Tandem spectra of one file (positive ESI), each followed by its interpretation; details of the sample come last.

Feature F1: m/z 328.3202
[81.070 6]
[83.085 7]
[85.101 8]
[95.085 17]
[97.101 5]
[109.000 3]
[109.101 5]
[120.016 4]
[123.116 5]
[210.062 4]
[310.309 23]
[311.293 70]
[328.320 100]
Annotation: [M+H]+ of C20H41NO2; probably NAE 18:0, CCCCCCCCCCCCCCCCCC(=O)NCCO or a near isomer. Class: Organonitrogen compounds. Observed at 391 s.
Peak assignments: 328.320 = C20H42NO2+ (precursor) | 311.293 = C20H39O2+ (NH3 lost) | 310.309 = C20H40NO+ (H2O lost) | 123.116 = C9H15+ | 109.101 = C8H13+ | 97.101 = C7H13+ | 95.085 = C7H11+ | 85.101 = C6H13+ | 83.085 = C6H11+ | 81.070 = C6H9+
Chance of each structure for C20H41NO2 [M+H]+: NAE 18:0, CCCCCCCCCCCCCCCCCC(=O)NCCO 82% | none of these 18%

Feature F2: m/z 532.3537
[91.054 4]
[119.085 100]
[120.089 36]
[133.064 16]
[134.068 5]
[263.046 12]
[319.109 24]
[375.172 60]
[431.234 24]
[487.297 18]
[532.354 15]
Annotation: Precursor loses C2H7N to 487.297. Low-mass fragments fit 119.085 C9H11+. Observed at 403 s.

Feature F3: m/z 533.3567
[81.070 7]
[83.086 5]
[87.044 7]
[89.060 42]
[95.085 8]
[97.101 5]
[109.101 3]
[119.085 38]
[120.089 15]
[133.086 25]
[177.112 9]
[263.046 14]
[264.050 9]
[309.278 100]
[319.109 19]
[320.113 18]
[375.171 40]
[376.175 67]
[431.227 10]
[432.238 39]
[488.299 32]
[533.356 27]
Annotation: Ranked ion formulas (unconfirmed): C30H49N2O6+, score 0.62. Assuming C30H49N2O6+: fragment formulas: 488.299 C28H42NO6+, 432.238 C24H34NO6+, 376.175 C20H26NO6+, 320.113 C16H18NO6+, 309.278 C20H37O2+, 264.050 C12H10NO6+, 119.085 C9H11+, 97.101 C7H13+, 95.085 C7H11+, 87.044 C4H7O2+, 83.086 C6H11+, 81.070 C6H9+. Precursor loses C2H7N to 488.299. Observed at 391 s.

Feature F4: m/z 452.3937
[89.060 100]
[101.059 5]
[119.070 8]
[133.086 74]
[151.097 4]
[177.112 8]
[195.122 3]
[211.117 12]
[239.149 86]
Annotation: [M+NH4]+ of C24H50O6; probably CCCCCCCCCCCCCCOCCOCCOCCOCCOCCO or a near isomer. Class: Organooxygen compounds. Observed at 383 s.
Peak assignments: 239.149 = C10H23O6+ | 211.117 = C8H19O6+ | 151.097 = C6H15O4+ | 119.070 = C5H11O3+ | 101.059 = C5H9O2+
Chance of each structure for C24H50O6 [M+NH4]+: CCCCCCCCCCCCCCOCCOCCOCCOCCOCCO 74% | none of these 26%

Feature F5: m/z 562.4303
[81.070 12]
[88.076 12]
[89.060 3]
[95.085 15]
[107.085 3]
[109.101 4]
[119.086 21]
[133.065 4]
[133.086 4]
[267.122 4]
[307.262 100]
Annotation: [M+NH4]+ of C30H56O8; a weak lead is CCCCCC=CCC=CCCCCCCCC(=O)OCCOCCOCCOCCOCCOCCO or something close to it. Observed at 385 s.
Peak assignments: 307.262 = C20H35O2+ | 119.086 = C9H11+ | 109.101 = C8H13+ | 95.085 = C7H11+ | 81.070 = C6H9+
Chance of each structure for C30H56O8 [M+NH4]+: CCCCCC=CCC=CCCCCCCCC(=O)OCCOCCOCCOCCOCCOCCO 40% | none of these 60%

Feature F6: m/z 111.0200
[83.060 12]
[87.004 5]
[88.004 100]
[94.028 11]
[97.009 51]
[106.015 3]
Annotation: No confident match or formula. Observed at 397 s.

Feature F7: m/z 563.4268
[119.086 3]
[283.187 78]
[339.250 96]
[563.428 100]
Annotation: Tentative composition C32H60NaO6+. Observed at 413 s.
Peak assignments: 563.428 = C32H60NaO6+ (precursor) | 339.250 = C18H36NaO4+ | 283.187 = C14H28NaO4+

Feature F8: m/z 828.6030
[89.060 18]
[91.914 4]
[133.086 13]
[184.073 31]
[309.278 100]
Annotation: Low-mass fragments fit 133.086 C6H13O3+, 89.060 C4H9O2+. Often a marker: 89.060 (polyethylene glycol unit); isomers are possible. Observed at 400 s.

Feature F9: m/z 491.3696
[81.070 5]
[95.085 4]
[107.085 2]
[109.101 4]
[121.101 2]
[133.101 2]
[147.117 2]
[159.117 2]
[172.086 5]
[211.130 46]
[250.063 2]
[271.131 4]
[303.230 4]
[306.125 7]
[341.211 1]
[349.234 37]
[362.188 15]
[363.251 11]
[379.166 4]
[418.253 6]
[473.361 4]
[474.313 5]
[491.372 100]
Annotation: Tentative composition C28H52NaO5+. A better scan would help confirm this. Observed at 407 s.
Peak assignments: 491.372 = C28H52NaO5+ (precursor) | 473.361 = C28H50NaO4+ (H2O lost) | 363.251 = C20H36NaO4+ | 349.234 = C19H34NaO4+ | 303.230 = C18H32NaO2+ | 211.130 = C10H20NaO3+ | 121.101 = C9H13+ | 109.101 = C8H13+ | 107.085 = C8H11+ | 95.085 = C7H11+ | 81.070 = C6H9+

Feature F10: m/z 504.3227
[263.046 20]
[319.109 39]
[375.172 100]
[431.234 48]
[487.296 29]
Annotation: [M+NH4]+ of C29H43O4P; best candidate, uncertain: CC(C)(C)c1cc2c(c(C(C)(C)C)c1)OP(=O)(O)Oc1c(cc(C(C)(C)C)cc1C(C)(C)C)C2. Observed at 408 s.
Peak assignments: 487.296 = C29H44O4P+ (NH3 lost) | 431.234 = C25H36O4P+ (C4H11N lost) | 375.172 = C21H28O4P+ | 319.109 = C17H20O4P+ | 263.046 = C13H12O4P+
Chance of each structure for C29H43O4P [M+NH4]+: CC(C)(C)c1cc2c(c(C(C)(C)C)c1)OP(=O)(O)Oc1c(cc(C(C)(C)C)cc1C(C)(C)C)C2 63% | none of these 37%

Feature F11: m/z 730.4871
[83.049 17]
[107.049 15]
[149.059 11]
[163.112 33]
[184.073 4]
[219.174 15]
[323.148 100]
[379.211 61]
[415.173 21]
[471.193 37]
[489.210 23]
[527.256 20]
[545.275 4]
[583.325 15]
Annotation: Likely formula C42H64O9 ([M+NH4]+, ion C42H68NO9+). Class: Benzene and substituted derivatives. Observed at 414 s.
Peak assignments: 545.275 = C30H41O9+ | 489.210 = C26H33O9+ | 415.173 = C23H27O7+ | 379.211 = C21H31O6+ | 323.148 = C17H23O6+ | 219.174 = C15H23O+ | 163.112 = C11H15O+ | 149.059 = C9H9O2+ | 107.049 = C7H7O+ | 83.049 = C5H7O+
Chance of each structure for C42H64O9 [M+NH4]+: CCC(=O)OCC(CO)(COC(=O)CCc1cc(C(C)(C)C)c(O)c(C(C)(C)C)c1)COC(=O)CCc1cc(C(C)(C)C)c(O)c(C(C)(C)C)c1 (in silico) 12% | CC(C)(C)c1cc(CCC(=O)OCC(CO)(COCC2CO2)COC(=O)CCc2cc(C(C)(C)C)c(O)c(C(C)(C)C)c2)cc(C(C)(C)C)c1O (in silico) 8% | none of these 80%

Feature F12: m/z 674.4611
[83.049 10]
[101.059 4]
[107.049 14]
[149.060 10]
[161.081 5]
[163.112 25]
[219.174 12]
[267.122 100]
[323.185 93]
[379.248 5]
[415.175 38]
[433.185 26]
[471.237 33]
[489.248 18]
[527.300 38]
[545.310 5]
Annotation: [M+NH4]+ of C39H60O8, probably CC(C)(C)c1cc(CCC(=O)OCC(CO)(CO)COC(=O)CCc2cc(C(C)(C)C)c(O)c(C(C)(C)C)c2)cc(C(C)(C)C)c1O. Class: Benzene and substituted derivatives. Observed at 388 s.
Peak assignments: 545.310 = C31H45O8+ | 489.248 = C27H37O8+ | 433.185 = C23H29O8+ | 379.248 = C22H35O5+ | 323.185 = C18H27O5+ | 267.122 = C14H19O5+ | 219.174 = C15H23O+ from *Cc1cc(C(C)(C)C)c(O)c(C(C)(C)C)c1 | 163.112 = C11H15O+ | 161.081 = C7H13O4+ | 149.060 = C9H9O2+ | 107.049 = C7H7O+ hydroxybenzyl | 83.049 = C5H7O+
Chance of each structure for C39H60O8 [M+NH4]+: CC(C)(C)c1cc(CCC(=O)OCC(CO)(CO)COC(=O)CCc2cc(C(C)(C)C)c(O)c(C(C)(C)C)c2)cc(C(C)(C)C)c1O 77% | none of these 23%

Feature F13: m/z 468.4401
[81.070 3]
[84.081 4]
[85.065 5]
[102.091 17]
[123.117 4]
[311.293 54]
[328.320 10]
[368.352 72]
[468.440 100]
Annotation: [M+H]+ of C29H57NO3; probably CCCCCCCCCCCCCCCCCC(=O)OCCN1C(C)(C)CC(O)CC1(C)C or a near isomer. Observed at 385 s.
Peak assignments: 468.440 = C29H58NO3+ (precursor) | 368.352 = C23H46NO2+ | 328.320 = C20H42NO2+ | 311.293 = C20H39O2+ | 123.117 = C9H15+ | 102.091 = C5H12NO+ | 85.065 = C5H9O+ | 84.081 = C5H10N+
Chance of each structure for C29H57NO3 [M+H]+: CCCCCCCCCCCCCCCCCC(=O)OCCN1C(C)(C)CC(O)CC1(C)C 71% | none of these 29%

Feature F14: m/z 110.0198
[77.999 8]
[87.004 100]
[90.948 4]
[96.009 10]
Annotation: Reads as magnesium adduct ion (MgC2H4N3O+). Observed at 398 s.

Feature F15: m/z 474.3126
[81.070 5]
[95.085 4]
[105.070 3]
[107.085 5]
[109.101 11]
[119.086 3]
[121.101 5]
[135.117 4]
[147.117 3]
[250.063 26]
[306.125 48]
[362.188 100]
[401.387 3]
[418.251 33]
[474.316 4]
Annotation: Tentative composition C28H45NO3P+. Observed at 410 s.
Peak assignments: 474.316 = C28H45NO3P+ (precursor) | 418.251 = C24H37NO3P+ (C4H8 lost) | 362.188 = C20H29NO3P+ | 306.125 = C16H21NO3P+ | 250.063 = C12H13NO3P+ | 135.117 = C10H15+ | 121.101 = C9H13+ | 109.101 = C8H13+ | 107.085 = C8H11+ | 95.085 = C7H11+ | 81.070 = C6H9+
Chance of each structure for C28H44NO3P [M+H]+: CC(C)(C)c1ccc(OP(N)(=O)Oc2ccc(C(C)(C)C)cc2C(C)(C)C)c(C(C)(C)C)c1 (in silico) 18% | none of these 82%

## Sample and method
Organism or sample type: Homo sapiens
MS platform: Q Exactive
Sample: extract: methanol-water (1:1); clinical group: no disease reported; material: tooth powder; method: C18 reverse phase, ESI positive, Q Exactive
Title: phase2 1000 teeth
